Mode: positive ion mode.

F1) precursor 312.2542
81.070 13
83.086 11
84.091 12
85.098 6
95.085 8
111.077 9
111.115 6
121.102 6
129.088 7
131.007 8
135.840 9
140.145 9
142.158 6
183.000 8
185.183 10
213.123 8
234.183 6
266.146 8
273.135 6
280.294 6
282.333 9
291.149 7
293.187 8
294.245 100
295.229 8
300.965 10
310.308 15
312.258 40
Best ion formula, uncertain: C18H34NO3+. It comes off at 8.1 min.
Annotated peaks: m/z 81.070 C6H9+ | m/z 83.086 C6H11+ | m/z 95.085 C7H11+ | m/z 121.102 C9H13+ | m/z 140.145 C9H18N+ | m/z 142.158 C9H20N+ | m/z 294.245 C18H32NO2+ | m/z 295.229 C18H31O3+ | m/z 312.258 C18H34NO3+ precursor

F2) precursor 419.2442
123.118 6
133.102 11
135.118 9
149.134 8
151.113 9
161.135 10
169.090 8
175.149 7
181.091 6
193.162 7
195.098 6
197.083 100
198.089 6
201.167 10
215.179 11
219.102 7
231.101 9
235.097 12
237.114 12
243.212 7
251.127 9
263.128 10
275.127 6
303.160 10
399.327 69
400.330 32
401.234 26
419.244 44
Best ion formula, uncertain: C24H35O6+. It comes off at 8.2 min.
Annotated peaks: m/z 123.118 C9H15+ | m/z 133.102 C10H13+ | m/z 135.118 C10H15+ | m/z 149.134 C11H17+ | m/z 151.113 C10H15O+ | m/z 161.135 C12H17+ | m/z 175.149 C13H19+ | m/z 197.083 C10H13O4+ | m/z 215.179 C16H23+ | m/z 219.102 C13H15O3+ | m/z 231.101 C14H15O3+ | m/z 235.097 C13H15O4+ | m/z 237.114 C13H17O4+ | m/z 243.212 C18H27+ | m/z 251.127 C14H19O4+ | m/z 263.128 C15H19O4+ | m/z 275.127 C16H19O4+ | m/z 303.160 C18H23O4+ | m/z 401.234 C24H33O5+ | m/z 419.244 C24H35O6+ precursor

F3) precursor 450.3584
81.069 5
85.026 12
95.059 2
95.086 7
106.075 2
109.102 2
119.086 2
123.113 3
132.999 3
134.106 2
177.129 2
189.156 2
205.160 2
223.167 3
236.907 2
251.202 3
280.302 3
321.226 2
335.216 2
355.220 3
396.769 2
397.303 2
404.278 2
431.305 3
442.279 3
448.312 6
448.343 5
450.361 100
Best ion formula, uncertain: C27H48NO4+. This scan alone may not settle the call. It comes off at 8.1 min.

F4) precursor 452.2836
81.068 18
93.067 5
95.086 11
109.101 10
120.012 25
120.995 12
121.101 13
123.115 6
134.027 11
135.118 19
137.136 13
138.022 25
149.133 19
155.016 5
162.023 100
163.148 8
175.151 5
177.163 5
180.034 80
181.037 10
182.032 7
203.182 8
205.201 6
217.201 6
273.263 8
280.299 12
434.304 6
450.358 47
Tentatively CC(=O)NC(CS(=O)CC=C(C)CCC=C(C)CCC=C(C)CCC=C(C)C)C(=O)O (C25H41NO4S, [M+H]+). It comes off at 8.2 min.
Annotated peaks: m/z 95.086 C7H11+ | m/z 109.101 C8H13+ | m/z 120.012 C3H6NO2S+ | m/z 120.995 C3H5O3S+ | m/z 121.101 C9H13+ | m/z 134.027 C4H8NO2S+ | m/z 135.118 C10H15+ | m/z 138.022 C3H8NO3S+ | m/z 149.133 C11H17+ | m/z 155.016 C7H7O2S+ | m/z 162.023 C5H8NO3S+ | m/z 163.148 C12H19+ | m/z 175.151 C10H23S+ | m/z 177.163 C13H21+ | m/z 180.034 C5H10NO4S+ | m/z 203.182 C12H27S+ | m/z 217.201 C13H29S+ | m/z 273.263 C17H37S+ | m/z 280.299 C19H38N+
Possible structures for C25H41NO4S [M+H]+ (probability): CC(=O)NC(CS(=O)CC=C(C)CCC=C(C)CCC=C(C)CCC=C(C)C)C(=O)O (0.54) | none of these (0.46)

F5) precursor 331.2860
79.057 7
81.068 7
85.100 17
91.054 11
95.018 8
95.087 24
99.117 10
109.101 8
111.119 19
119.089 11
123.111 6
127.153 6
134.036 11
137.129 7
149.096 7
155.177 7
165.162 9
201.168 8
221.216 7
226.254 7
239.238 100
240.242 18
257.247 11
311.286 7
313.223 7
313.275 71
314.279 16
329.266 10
A weak lead: MG 16:0, C19H38O4, [M+H]+. It comes off at 8.2 min.
Annotated peaks: m/z 85.100 C6H13+ | m/z 91.054 C7H7+ | m/z 95.087 C7H11+ | m/z 99.117 C7H15+ | m/z 109.101 C8H13+ | m/z 111.119 C8H15+ | m/z 149.096 C10H13O+ | m/z 239.238 C16H31O+ | m/z 257.247 C16H33O2+ | m/z 313.275 C19H37O3+

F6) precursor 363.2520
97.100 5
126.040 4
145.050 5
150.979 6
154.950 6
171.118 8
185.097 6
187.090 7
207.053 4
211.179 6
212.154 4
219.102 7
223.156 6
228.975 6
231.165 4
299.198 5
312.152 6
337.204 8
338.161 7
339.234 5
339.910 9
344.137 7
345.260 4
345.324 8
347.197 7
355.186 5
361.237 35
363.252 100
Best ion formula, uncertain: C22H35O4+. This scan alone may not settle the call. It comes off at 8.1 min.

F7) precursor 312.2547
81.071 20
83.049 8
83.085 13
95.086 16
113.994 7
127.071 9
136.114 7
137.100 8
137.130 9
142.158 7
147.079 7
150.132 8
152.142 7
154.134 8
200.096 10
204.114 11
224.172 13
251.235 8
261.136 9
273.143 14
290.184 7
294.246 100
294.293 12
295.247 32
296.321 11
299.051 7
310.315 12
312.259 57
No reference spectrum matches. Formula: undetermined. Losses from the precursor: H2O to 294.246. Low-mass fragments fit 142.158 C9H20N+, 136.114 C9H14N+, 83.085 C6H11+, 81.071 C6H9+. It comes off at 8.0 min.

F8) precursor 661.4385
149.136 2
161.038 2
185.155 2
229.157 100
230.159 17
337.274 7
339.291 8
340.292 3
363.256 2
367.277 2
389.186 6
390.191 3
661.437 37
Best ion formula, uncertain: C36H61N4O5S+. This scan alone may not settle the call. It comes off at 8.1 min.
Annotated peaks: m/z 339.291 C21H39O3+ | m/z 661.437 C36H61N4O5S+ precursor

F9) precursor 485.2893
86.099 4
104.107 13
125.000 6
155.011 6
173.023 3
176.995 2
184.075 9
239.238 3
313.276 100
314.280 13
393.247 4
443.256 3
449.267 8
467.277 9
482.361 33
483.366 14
Likely the lipid LPG 16:0 (C22H45O9P, [M+H]+). It comes off at 8.0 min.
Annotated peaks: m/z 125.000 C2H6O4P+ | m/z 313.276 C19H37O3+ | m/z 449.267 C22H42O7P+ | m/z 467.277 C22H44O8P+

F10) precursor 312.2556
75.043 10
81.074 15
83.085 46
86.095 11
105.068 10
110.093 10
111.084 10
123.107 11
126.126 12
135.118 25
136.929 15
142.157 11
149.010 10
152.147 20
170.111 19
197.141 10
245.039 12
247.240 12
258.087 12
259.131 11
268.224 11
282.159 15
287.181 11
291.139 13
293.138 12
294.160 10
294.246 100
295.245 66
Best ion formula, uncertain: C18H34NO3+. It comes off at 8.1 min.

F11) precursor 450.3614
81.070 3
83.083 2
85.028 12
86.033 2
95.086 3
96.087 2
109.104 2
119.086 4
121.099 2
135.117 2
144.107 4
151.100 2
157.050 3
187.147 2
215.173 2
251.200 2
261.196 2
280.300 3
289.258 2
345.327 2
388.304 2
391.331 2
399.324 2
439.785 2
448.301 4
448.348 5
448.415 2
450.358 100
Best ion formula, uncertain: C27H48NO4+. May be an in-source fragment. It comes off at 8.1 min.

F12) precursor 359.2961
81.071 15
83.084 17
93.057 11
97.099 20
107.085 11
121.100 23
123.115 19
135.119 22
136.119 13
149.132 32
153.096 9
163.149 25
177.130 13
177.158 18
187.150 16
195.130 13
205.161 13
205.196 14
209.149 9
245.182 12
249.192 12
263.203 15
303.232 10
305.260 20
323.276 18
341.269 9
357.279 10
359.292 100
Best ion formula, uncertain: C24H39O2+. It comes off at 8.2 min.

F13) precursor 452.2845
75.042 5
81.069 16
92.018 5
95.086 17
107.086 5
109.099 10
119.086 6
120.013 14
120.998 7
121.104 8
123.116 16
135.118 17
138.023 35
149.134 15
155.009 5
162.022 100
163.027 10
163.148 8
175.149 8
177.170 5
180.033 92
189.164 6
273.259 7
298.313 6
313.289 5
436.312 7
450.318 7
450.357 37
Tentatively CC(=O)NC(CS(=O)CC=C(C)CCC=C(C)CCC=C(C)CCC=C(C)C)C(=O)O (C25H41NO4S, [M+H]+). It comes off at 8.2 min.
Annotated peaks: m/z 81.069 C6H9+ | m/z 92.018 C2H6NOS+ | m/z 95.086 C7H11+ | m/z 107.086 C8H11+ | m/z 119.086 C9H11+ | m/z 120.013 C3H6NO2S+ | m/z 123.116 C9H15+ | m/z 135.118 C10H15+ | m/z 138.023 C3H8NO3S+ | m/z 149.134 C11H17+ | m/z 162.022 C5H8NO3S+ | m/z 163.148 C12H19+ | m/z 175.149 C13H19+ | m/z 180.033 C5H10NO4S+ | m/z 189.164 C14H21+ | m/z 313.289 C23H37+
Possible structures for C25H41NO4S [M+H]+ (probability): CC(=O)NC(CS(=O)CC=C(C)CCC=C(C)CCC=C(C)CCC=C(C)C)C(=O)O (0.52) | none of these (0.48)

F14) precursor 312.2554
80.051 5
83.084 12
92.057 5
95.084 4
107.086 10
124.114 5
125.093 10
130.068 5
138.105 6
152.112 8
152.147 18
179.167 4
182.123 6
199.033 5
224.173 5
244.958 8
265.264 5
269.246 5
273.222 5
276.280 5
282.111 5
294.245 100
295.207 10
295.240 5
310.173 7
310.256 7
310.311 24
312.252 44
Best ion formula, uncertain: C18H34NO3+. It comes off at 8.0 min.
Annotated peaks: m/z 80.051 C5H6N+ | m/z 83.084 C6H11+ | m/z 95.084 C7H11+ | m/z 107.086 C8H11+ | m/z 124.114 C8H14N+ | m/z 269.246 C17H33O2+ | m/z 294.245 C18H32NO2+ | m/z 312.252 C18H34NO3+ precursor

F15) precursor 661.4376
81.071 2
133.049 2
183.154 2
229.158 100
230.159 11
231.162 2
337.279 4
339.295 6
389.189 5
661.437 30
Best ion formula, uncertain: C36H61N4O5S+. This scan alone may not settle the call. It comes off at 8.0 min.
Annotated peaks: m/z 337.279 C15H37N4O4+

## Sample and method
Species: Mus musculus
Mass spectrometer: maXis
Preparation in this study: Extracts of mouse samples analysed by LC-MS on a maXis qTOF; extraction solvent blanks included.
Model: MUP-uPA
Dataset: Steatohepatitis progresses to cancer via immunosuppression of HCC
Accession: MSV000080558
